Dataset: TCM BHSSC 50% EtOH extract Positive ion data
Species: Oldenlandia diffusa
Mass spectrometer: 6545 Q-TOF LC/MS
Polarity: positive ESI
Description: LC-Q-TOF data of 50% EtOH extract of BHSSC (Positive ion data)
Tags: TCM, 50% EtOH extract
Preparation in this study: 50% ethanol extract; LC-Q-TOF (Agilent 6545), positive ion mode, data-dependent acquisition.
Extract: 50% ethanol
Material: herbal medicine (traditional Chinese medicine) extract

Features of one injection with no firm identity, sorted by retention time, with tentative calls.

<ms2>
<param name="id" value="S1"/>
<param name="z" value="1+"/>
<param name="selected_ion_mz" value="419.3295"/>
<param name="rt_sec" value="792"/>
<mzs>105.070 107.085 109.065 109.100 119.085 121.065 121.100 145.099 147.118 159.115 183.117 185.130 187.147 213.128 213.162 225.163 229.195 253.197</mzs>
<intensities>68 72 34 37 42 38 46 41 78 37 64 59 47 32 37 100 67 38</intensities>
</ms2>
Ion formula probably C30H43O+. This scan alone may not settle the call.
Peak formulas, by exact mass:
m/z 105.070 C8H9+
m/z 107.085 C8H11+
m/z 109.065 C7H9O+
m/z 109.100 C8H13+
m/z 119.085 C9H11+
m/z 121.065 C8H9O+
m/z 121.100 C9H13+
m/z 147.118 C11H15+
m/z 183.117 C14H15+
m/z 187.147 C14H19+
m/z 213.128 C15H17O+
m/z 213.162 C16H21+
m/z 225.163 C17H21+ (C13H22O lost)
m/z 229.195 C17H25+ (C13H18O lost)

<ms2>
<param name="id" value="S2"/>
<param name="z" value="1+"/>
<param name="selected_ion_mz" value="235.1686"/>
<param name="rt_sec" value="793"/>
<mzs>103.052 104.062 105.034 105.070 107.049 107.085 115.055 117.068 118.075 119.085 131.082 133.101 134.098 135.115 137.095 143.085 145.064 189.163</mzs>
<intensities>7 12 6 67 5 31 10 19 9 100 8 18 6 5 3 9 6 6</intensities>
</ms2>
C15H23O2+; most likely C15H22O2 as [M+H]+. No structure assigned. Class: Prenol lipids.
Peak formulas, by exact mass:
m/z 105.034 C7H5O+ (C8H18O lost)
m/z 105.070 C8H9+ (C7H14O2 lost)
m/z 107.049 C7H7O+ (C8H16O lost)
m/z 107.085 C8H11+ (C7H12O2 lost)
m/z 115.055 C9H7+ (C6H16O2 lost)
m/z 119.085 C9H11+ (C6H12O2 lost)
m/z 133.101 C10H13+ (C5H10O2 lost)
m/z 135.115 C10H15+ (C5H8O2 lost)
m/z 189.163 C14H21+ (CH2O2 lost)
Chance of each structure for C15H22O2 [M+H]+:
Polygodial, CC1(C)CCCC2(C)C(C=O)C(C=O)=CCC12, p=0.13
Cinnamolide, CC1(C)CCCC2(C)C3COC(=O)C3=CCC12, p=0.03
other, p=0.84

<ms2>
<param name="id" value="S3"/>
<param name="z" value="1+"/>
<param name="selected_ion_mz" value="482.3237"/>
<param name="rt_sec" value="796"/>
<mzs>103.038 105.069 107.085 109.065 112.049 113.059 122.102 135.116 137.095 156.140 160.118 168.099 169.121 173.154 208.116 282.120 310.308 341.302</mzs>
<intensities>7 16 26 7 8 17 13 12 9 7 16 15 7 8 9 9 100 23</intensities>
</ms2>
Precursor loses C2H8NO4P to 341.302. Fragments with one fitting formula: 173.154 C10H21O2+, 135.116 C10H15+, 107.085 C8H11+, 105.069 C8H9+, 103.038 C4H7O3+.

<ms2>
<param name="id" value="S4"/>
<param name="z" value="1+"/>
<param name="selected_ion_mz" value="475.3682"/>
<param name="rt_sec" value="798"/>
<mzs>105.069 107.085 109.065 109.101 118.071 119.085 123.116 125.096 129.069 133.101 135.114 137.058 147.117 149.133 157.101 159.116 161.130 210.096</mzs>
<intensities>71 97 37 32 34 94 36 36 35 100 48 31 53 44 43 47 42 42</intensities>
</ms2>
Fragments with one fitting formula: 159.116 C12H15+, 157.101 C12H13+, 149.133 C11H17+, 147.117 C11H15+, 133.101 C10H13+, 123.116 C9H15+, 119.085 C9H11+, 109.101 C8H13+, 105.069 C8H9+.

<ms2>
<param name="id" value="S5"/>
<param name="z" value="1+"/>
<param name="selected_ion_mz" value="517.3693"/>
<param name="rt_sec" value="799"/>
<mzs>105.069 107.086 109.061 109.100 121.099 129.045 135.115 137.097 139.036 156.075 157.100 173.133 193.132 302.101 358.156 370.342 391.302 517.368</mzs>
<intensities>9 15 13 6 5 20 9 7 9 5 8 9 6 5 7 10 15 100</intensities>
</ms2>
Ion formula probably C26H54NaO8+. Another ion of the same compound would help confirm this.
Peak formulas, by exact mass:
m/z 105.069 C8H9+
m/z 107.086 C8H11+
m/z 109.061 C5H10NaO+
m/z 137.097 C9H13O+
m/z 157.100 C12H13+
m/z 173.133 C13H17+
m/z 391.302 C21H43O6+ (C5H11NaO2 lost)
m/z 517.368 C26H54NaO8+ (precursor)

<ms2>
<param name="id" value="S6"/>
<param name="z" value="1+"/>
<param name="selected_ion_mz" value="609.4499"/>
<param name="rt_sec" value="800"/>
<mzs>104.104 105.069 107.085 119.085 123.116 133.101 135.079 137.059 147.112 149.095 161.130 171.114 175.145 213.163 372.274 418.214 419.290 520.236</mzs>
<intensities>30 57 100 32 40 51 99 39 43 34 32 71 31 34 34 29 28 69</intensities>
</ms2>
Fragments with one fitting formula: 147.112 C6H15N2O2+, 133.101 C10H13+, 123.116 C9H15+, 119.085 C9H11+, 105.069 C8H9+.

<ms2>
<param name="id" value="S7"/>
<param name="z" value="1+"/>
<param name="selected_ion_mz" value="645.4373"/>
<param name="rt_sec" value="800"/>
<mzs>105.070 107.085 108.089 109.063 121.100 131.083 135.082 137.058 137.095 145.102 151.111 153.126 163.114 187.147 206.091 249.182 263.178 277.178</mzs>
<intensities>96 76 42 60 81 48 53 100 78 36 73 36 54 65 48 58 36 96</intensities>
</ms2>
Ion formula probably C38H61O8+.
Peak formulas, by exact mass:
m/z 105.070 C8H9+
m/z 107.085 C8H11+
m/z 109.063 C7H9O+
m/z 121.100 C9H13+
m/z 137.058 C8H9O2+
m/z 137.095 C9H13O+
m/z 145.102 C11H13+
m/z 151.111 C10H15O+
m/z 153.126 C10H17O+
m/z 187.147 C14H19+
m/z 249.182 C16H25O2+
m/z 263.178 C20H23+
m/z 277.178 C17H25O3+

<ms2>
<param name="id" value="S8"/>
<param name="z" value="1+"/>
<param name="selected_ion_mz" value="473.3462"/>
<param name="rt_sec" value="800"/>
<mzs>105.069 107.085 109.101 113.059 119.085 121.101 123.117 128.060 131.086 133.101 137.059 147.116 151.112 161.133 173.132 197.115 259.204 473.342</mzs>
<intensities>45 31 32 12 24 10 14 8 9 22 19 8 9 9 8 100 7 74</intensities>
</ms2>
Formula candidates: C26H49O7+ 0.58; C24H50NaO7+ 0.09. If right, neutral C26H48O7, [M+H]+. Assuming C26H49O7+: fragments: 259.204 C18H27O+, 197.115 C11H17O3+, 173.132 C13H17+, 161.133 C12H17+, 151.112 C10H15O+, 147.116 C11H15+, 137.059 C8H9O2+, 133.101 C10H13+, 131.086 C10H11+, 123.117 C9H15+, 121.101 C9H13+, 119.085 C9H11+, 113.059 C6H9O2+, 109.101 C8H13+, 107.085 C8H11+, 105.069 C8H9+.

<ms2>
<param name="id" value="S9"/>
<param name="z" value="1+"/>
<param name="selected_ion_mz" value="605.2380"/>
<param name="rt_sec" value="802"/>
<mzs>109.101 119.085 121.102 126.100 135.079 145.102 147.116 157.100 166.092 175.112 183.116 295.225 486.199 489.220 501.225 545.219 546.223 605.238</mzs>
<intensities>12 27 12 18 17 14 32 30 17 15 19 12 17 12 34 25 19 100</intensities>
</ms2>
Fragments with one fitting formula: 145.102 C11H13+, 121.102 C9H13+, 109.101 C8H13+.

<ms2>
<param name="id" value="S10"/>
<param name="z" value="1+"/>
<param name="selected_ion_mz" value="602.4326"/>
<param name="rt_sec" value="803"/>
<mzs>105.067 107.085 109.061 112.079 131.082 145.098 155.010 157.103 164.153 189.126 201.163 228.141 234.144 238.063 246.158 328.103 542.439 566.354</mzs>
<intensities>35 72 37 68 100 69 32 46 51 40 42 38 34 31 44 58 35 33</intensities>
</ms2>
Fragments with one fitting formula: 107.085 C8H11+.

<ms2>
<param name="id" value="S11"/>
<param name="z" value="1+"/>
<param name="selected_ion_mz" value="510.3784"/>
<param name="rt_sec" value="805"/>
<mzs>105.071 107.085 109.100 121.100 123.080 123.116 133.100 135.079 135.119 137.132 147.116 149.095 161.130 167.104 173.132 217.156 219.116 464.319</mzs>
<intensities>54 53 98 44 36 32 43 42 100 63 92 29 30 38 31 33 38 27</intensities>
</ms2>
Ion formula probably C29H52NO6+.
Peak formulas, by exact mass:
m/z 107.085 C8H11+
m/z 109.100 C8H13+
m/z 121.100 C9H13+
m/z 123.080 C8H11O+
m/z 123.116 C9H15+
m/z 133.100 C10H13+
m/z 135.079 C9H11O+
m/z 137.132 C10H17+
m/z 147.116 C11H15+
m/z 149.095 C10H13O+
m/z 161.130 C12H17+
m/z 173.132 C13H17+
m/z 217.156 C15H21O+
m/z 219.116 C17H15+

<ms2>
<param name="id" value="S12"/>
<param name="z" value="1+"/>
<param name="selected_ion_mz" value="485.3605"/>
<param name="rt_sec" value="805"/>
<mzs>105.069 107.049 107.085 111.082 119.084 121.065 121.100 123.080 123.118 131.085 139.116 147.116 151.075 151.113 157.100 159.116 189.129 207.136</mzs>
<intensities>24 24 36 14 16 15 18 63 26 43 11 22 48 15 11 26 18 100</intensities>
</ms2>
Ion formula probably C31H49O4+.
Peak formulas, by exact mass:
m/z 105.069 C8H9+
m/z 107.049 C7H7O+
m/z 107.085 C8H11+
m/z 119.084 C9H11+
m/z 121.065 C8H9O+
m/z 121.100 C9H13+
m/z 123.080 C8H11O+
m/z 131.085 C10H11+
m/z 147.116 C11H15+
m/z 151.075 C9H11O2+
m/z 157.100 C12H13+
m/z 159.116 C12H15+
m/z 207.136 C13H19O2+

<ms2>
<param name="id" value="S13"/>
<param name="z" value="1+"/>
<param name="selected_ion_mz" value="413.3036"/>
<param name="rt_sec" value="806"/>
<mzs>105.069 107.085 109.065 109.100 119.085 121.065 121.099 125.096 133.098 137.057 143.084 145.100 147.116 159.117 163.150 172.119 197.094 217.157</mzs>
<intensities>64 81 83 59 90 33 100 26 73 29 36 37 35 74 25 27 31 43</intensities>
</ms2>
C27H41O3+; most likely C27H40O3 as [M+H]+. No structure assigned.
Peak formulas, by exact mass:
m/z 105.069 C8H9+
m/z 107.085 C8H11+
m/z 109.065 C7H9O+
m/z 109.100 C8H13+
m/z 119.085 C9H11+
m/z 121.065 C8H9O+
m/z 121.099 C9H13+
m/z 125.096 C8H13O+
m/z 143.084 C11H11+
m/z 145.100 C11H13+
m/z 147.116 C11H15+
m/z 159.117 C12H15+
m/z 197.094 C14H13O+
m/z 217.157 C15H21O+ (C12H20O2 lost)
Chance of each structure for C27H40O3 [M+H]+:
Calcipotriol, C=C1C(=CC=C2CCCC3(C)C2CCC3C(C)C=CC(O)C2CC2)CC(O)CC1O, p=0.39
CC1C2=CC(=O)CCC2(C)C2CCC3(C)C(C(C)C(C)C34CCC(=O)O4)C2(C)C1C, p=0.13
other, p=0.48

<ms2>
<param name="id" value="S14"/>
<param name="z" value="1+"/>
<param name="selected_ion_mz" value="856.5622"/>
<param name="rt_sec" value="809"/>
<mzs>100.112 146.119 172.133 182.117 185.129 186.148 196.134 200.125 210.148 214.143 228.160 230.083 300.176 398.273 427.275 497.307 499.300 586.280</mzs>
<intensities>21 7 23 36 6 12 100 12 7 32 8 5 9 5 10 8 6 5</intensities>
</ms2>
Ion formula probably C43H78N5O12+.
Peak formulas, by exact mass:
m/z 100.112 C6H14N+
m/z 172.133 C9H18NO2+
m/z 182.117 C10H16NO2+
m/z 185.129 C9H17N2O2+
m/z 186.148 C10H20NO2+
m/z 196.134 C11H18NO2+
m/z 210.148 C12H20NO2+
m/z 214.143 C11H20NO3+
m/z 228.160 C12H22NO3+
m/z 586.280 C28H44NO12+
Chance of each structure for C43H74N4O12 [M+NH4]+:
Verticilide A2, CCCCCC1OC(=O)C(C)N(C)C(=O)C(CCCCC)OC(=O)C(C)N(C)C(=O)C(CCCCC)OC(=O)C(C)N(C)C(=O)C(CCCCC)OC(=O)C(C)NC1=O, p=0.38
CCCCCCCC1OC(=O)C(C)N(C)C(=O)C(CCCCC)OC(=O)CN(C)C(=O)C(CCCC)OC(=O)C(C)N(C)C(=O)C(CCCCC)OC(=O)CN(C)C1=O, p=0.06
other, p=0.56

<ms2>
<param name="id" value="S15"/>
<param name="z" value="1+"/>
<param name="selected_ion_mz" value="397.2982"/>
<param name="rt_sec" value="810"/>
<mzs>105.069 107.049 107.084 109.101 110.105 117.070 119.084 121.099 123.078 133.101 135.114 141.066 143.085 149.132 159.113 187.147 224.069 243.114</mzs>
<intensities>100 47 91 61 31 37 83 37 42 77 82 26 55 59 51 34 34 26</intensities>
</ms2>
Fragments with one fitting formula: 149.132 C11H17+, 133.101 C10H13+, 117.070 C9H9+, 109.101 C8H13+.

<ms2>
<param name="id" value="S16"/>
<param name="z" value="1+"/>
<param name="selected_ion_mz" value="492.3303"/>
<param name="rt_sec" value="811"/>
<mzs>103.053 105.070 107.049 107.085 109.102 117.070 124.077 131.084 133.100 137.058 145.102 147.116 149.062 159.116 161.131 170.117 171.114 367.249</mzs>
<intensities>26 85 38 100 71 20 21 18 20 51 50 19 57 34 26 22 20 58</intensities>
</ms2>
Fragments with one fitting formula: 159.116 C12H15+, 145.102 C11H13+, 117.070 C9H9+, 109.102 C8H13+, 107.085 C8H11+, 105.070 C8H9+.

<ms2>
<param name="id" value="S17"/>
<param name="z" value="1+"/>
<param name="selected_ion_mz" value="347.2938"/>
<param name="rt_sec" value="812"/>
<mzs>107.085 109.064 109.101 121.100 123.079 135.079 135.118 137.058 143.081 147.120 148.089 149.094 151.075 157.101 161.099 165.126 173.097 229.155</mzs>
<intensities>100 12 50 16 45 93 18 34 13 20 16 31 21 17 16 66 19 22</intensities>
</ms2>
Ion formula probably C23H39O2+.
Peak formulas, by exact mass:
m/z 107.085 C8H11+
m/z 109.064 C7H9O+
m/z 109.101 C8H13+
m/z 121.100 C9H13+
m/z 123.079 C8H11O+
m/z 135.079 C9H11O+
m/z 137.058 C8H9O2+
m/z 151.075 C9H11O2+ (C14H28 lost)
m/z 157.101 C12H13+ (C11H26O2 lost)
m/z 165.126 C11H17O+ (C12H22O lost)

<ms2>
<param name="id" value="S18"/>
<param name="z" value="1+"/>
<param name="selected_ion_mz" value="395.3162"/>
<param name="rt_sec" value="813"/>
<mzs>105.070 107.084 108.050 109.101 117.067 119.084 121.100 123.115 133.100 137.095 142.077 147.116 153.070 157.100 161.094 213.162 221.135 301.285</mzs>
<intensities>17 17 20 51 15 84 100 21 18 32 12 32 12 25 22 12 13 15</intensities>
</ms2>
C24H43O4+; most likely C24H42O4 as [M+H]+. No structure assigned.
Peak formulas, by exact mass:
m/z 105.070 C8H9+
m/z 107.084 C8H11+
m/z 109.101 C8H13+
m/z 119.084 C9H11+
m/z 121.100 C9H13+
m/z 123.115 C9H15+
m/z 133.100 C10H13+
m/z 137.095 C9H13O+
m/z 147.116 C11H15+
m/z 153.070 C12H9+
m/z 157.100 C12H13+
m/z 161.094 C11H13O+
m/z 213.162 C16H21+ (C8H22O4 lost)

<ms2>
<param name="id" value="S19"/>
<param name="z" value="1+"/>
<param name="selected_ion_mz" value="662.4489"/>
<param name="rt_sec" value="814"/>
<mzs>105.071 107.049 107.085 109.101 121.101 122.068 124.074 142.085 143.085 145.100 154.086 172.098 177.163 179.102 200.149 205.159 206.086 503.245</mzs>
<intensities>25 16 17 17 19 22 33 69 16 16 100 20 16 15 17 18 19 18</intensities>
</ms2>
Fragments with one fitting formula: 121.101 C9H13+, 109.101 C8H13+, 105.071 C8H9+.

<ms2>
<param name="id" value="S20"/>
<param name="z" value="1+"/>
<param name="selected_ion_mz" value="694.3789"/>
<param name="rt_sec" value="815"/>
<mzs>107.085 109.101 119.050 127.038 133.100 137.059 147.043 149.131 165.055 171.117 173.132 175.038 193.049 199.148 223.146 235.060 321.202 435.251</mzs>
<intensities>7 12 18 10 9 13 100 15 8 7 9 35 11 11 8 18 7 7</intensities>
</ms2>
Fragments with one fitting formula: 173.132 C13H17+, 133.100 C10H13+, 109.101 C8H13+.

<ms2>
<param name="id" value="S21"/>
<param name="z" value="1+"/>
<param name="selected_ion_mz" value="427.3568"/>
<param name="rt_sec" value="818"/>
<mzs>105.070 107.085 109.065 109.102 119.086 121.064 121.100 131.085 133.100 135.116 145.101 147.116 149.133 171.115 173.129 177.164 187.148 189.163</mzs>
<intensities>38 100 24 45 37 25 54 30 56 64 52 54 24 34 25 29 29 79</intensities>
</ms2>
Ion formula probably C29H47O2+.
Peak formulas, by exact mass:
m/z 105.070 C8H9+
m/z 107.085 C8H11+
m/z 109.065 C7H9O+
m/z 109.102 C8H13+
m/z 119.086 C9H11+
m/z 121.064 C8H9O+
m/z 121.100 C9H13+
m/z 131.085 C10H11+
m/z 133.100 C10H13+
m/z 135.116 C10H15+
m/z 145.101 C11H13+
m/z 147.116 C11H15+
m/z 149.133 C11H17+
m/z 177.164 C13H21+
m/z 187.148 C14H19+
m/z 189.163 C14H21+

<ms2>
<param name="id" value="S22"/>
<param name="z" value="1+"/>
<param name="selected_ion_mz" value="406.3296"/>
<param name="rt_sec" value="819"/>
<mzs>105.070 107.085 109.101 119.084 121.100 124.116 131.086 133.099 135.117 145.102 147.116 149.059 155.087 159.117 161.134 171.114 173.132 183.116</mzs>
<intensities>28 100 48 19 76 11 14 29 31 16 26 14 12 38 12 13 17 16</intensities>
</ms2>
Ion formula probably C25H44NO3+. Another ion of the same compound would help confirm this.
Peak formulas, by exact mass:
m/z 105.070 C8H9+
m/z 107.085 C8H11+
m/z 109.101 C8H13+
m/z 119.084 C9H11+
m/z 121.100 C9H13+
m/z 131.086 C10H11+
m/z 133.099 C10H13+
m/z 135.117 C10H15+
m/z 145.102 C11H13+
m/z 147.116 C11H15+
m/z 149.059 C9H9O2+
m/z 159.117 C12H15+
m/z 173.132 C13H17+
m/z 183.116 C14H15+

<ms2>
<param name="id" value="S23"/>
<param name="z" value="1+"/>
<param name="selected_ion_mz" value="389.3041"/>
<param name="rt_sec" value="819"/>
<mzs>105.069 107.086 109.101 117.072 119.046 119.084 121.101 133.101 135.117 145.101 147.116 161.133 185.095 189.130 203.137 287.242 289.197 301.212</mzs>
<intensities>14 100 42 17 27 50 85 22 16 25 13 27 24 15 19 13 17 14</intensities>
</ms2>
Ion formula probably C25H41O3+.
Peak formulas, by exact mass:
m/z 105.069 C8H9+
m/z 107.086 C8H11+
m/z 109.101 C8H13+
m/z 119.084 C9H11+
m/z 121.101 C9H13+
m/z 133.101 C10H13+
m/z 135.117 C10H15+
m/z 145.101 C11H13+
m/z 147.116 C11H15+
m/z 185.095 C13H13O+

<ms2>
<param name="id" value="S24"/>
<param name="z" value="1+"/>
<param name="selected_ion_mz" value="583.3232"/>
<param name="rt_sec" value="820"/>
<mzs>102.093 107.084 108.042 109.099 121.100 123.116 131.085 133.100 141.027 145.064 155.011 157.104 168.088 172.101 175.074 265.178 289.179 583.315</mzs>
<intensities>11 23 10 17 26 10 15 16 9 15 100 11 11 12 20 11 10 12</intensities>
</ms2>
Fragments with one fitting formula: 131.085 C10H11+, 123.116 C9H15+.

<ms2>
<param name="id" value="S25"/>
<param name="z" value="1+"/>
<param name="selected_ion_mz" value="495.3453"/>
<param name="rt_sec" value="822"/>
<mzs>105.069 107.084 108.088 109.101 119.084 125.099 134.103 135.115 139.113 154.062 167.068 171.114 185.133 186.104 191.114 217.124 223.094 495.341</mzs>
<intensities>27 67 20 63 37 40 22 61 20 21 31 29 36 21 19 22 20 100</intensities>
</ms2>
Fragments with one fitting formula: 109.101 C8H13+.
